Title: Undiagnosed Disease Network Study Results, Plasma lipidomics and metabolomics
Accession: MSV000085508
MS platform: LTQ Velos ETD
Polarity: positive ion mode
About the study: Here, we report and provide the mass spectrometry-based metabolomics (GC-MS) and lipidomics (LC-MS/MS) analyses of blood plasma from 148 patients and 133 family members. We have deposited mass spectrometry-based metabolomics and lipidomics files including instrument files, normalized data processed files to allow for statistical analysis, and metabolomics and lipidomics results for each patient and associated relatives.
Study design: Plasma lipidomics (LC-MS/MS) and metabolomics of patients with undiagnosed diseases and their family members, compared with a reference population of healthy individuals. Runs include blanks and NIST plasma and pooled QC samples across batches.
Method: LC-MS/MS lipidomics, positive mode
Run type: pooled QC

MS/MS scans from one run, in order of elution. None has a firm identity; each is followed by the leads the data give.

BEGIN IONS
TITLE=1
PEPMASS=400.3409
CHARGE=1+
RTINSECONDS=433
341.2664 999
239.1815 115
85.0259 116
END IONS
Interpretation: Ion formula probably C23H46NO4+.

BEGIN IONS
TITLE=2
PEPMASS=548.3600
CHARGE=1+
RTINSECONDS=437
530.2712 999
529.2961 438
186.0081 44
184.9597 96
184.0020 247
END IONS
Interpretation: Ion formula probably C28H53NO7P+. What was isolated is the M+2 isotope of that ion.

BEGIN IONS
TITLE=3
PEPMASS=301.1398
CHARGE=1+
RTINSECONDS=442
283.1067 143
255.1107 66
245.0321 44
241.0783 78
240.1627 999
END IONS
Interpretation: Ion formula C16H22NaO4+; adduct and structure open. This ion alone may not settle the call.

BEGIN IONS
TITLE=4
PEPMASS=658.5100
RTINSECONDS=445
459.2798 174 C20H43O11+ (loss of C13H29N)
221.1384 67 C10H21O5+
177.1120 346 C8H17O4+
133.0858 999 C6H13O3+
END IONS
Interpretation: C33H72NO11+; most likely C33H68O11 as [M+NH4]+. No structure assigned.
Structure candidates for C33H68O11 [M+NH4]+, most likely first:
CCCCCCCCCCCC(C)OCCOCCOCCOCCOCCOCCOCCOCCOCCOCCO 0.13
C13-Alcohol-10-ethoxylate, CCCCCCCCCCCCCOCCOCCOCCOCCOCCOCCOCCOCCOCCOCCO 0.11
not listed 0.76

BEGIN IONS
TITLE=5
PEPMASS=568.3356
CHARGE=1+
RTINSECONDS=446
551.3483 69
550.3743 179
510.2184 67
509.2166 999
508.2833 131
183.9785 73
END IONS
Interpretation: Ion formula probably C28H52NNaO7P+. A better scan would help confirm this. Much of the strong signal is not assigned to this ion.

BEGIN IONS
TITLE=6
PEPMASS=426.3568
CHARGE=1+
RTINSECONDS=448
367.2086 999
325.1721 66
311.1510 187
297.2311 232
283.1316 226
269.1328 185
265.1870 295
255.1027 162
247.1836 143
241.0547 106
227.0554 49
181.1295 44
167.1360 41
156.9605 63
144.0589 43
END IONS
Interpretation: Ion formula probably C25H48NO4+. A better scan would help confirm this. Much of the strong signal is not assigned to this ion.

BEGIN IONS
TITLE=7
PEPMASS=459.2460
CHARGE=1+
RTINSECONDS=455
441.3880 109
415.1840 324 C18H33NaO7P+ (loss of C3H8)
403.3013 66
335.3158 141
314.3601 84
313.2491 999
146.8824 811
END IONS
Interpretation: C21H41NaO7P+; most likely C21H41O7P as [M+Na]+. No structure assigned. Class: Glycerophospholipids. A better scan would help confirm this.
Structure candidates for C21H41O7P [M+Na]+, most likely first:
C=COP(=O)(O)OCC(O)COC(=O)CCCCCCCCCCCCCCC 0.18
CCCCCCCCCCCCCCCC(=O)OCC(O)COP1(=O)OCCO1 (in silico) 0.07
not listed 0.75

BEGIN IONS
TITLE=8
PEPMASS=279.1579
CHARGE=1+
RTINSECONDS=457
149.0231 999 C8H5O3+ (loss of C8H18O)
END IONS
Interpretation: [M+H]+ of C16H22O4; a weak lead is Dibutyl phthalate, CCCCOC(=O)c1ccccc1C(=O)OCCCC or something close to it. Class: Benzene and substituted derivatives.
Structure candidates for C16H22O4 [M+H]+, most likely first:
Dibutyl phthalate, CCCCOC(=O)c1ccccc1C(=O)OCCCC 0.52
Diisobutyl phthalate, CC(C)COC(=O)c1ccccc1C(=O)OCC(C)C 0.07
MEHP, CCCCC(CC)COC(=O)c1ccccc1C(=O)O 0.05
not listed 0.36

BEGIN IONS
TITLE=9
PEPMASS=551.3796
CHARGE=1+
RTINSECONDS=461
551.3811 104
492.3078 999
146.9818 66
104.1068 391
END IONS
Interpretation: Neutral losses: C3H9N to 492.3078. Low-mass fragments fit 104.1068 C5H14NO+. Possible markers: 104.1068 (choline).

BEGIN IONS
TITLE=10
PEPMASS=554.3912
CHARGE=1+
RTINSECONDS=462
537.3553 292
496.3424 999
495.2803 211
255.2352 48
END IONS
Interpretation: Ion formula probably C26H57N3O7P+. A better scan would help confirm this.

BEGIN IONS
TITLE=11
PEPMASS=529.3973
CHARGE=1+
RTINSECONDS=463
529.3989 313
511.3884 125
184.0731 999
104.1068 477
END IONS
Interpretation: Neutral losses: H2O to 511.3884. Ranked ion formulas (unconfirmed): C32H53N2O4+ (89% of fragment height). The first would be C32H52N2O4 as [M+H]+. Under C32H53N2O4+: peaks explained: 511.3884 C32H51N2O3+, 104.1068 C5H14NO+.

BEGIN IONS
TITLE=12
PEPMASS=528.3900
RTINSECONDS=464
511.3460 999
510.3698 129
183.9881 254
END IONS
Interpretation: Ion formula probably C29H54NO7+. A better scan would help confirm this.

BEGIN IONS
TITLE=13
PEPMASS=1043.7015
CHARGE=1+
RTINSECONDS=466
522.3553 999
504.3452 169
184.0732 896 C5H15NO4P+
104.1068 503 C5H14NO+
END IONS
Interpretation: Ion formula C52H105N2O14P2+; adduct and structure open. Class: Glycerophospholipids.

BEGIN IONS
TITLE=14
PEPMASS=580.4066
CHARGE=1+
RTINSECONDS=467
577.8499 62
522.3530 431 C26H53NO7P+ (loss of C2H6N2)
441.0316 55
282.0950 52
184.0730 999 C5H15NO4P+
174.8538 56
165.0595 48
165.0534 48
163.8704 50
136.1440 61
135.0684 73
116.9568 67
104.1067 401 C5H14NO+
END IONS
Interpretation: Ion formula probably C28H59N3O7P+.

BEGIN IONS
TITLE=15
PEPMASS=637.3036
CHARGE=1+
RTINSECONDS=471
637.3061 147 C33H51O8P2+ (precursor)
581.2431 999 C29H43O8P2+ (loss of C4H8)
525.1804 342 C25H35O8P2+ (loss of C8H16)
393.0866 157 C15H23O8P2+
337.0239 63 C11H15O8P2+
END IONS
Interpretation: Ion formula probably C33H51O8P2+. This ion alone may not settle the call.
